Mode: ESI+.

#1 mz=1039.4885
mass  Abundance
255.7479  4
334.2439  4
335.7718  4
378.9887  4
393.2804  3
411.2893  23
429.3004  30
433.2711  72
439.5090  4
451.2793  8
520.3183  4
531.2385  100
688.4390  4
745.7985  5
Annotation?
Best ion formula, uncertain: C46H80NaO24+. This ion alone may not settle the call. (p = 0.59). RT = 6.1 min

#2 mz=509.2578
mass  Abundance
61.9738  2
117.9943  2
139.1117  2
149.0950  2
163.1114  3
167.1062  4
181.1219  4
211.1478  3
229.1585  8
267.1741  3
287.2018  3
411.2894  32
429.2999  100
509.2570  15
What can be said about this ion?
Mass differences fit SO3 to 429.2999. Ion C27H41O7S+, likely [M+H]+ of C27H40O7S; structure open. (p = 0.71). RT = 6.3 min.
Possible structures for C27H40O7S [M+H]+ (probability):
0.09 C=C1CCC2(OC1)OC1CC3C4CC=C5CC(O)CC(OS(=O)(=O)O)C5(C)C4CCC3(C)C1C2C (in silico)
0.04 C=C1CCC2(OC1)OC1CC3C4CC=C5CC(OS(=O)(=O)O)CC(O)C5(C)C4CCC3(C)C1C2C (in silico)
0.87 other

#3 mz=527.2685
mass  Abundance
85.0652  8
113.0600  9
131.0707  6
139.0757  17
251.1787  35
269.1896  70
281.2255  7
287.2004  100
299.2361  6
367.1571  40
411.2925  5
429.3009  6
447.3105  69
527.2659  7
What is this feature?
Mass differences fit SO3 to 447.3105. Low-mass fragments fit 131.0707 C6H11O3+, 113.0600 C6H9O2+, 85.0652 C5H9O+. Formula candidates: C27H45O6P2+ 0.47. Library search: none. RT = 6.2 min

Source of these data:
Organism or sample type: Albuca bracteata
Instrument: Orbitrap Fusion
Sample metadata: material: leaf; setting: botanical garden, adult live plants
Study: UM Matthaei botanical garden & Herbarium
Tags: Plant peptides
Repository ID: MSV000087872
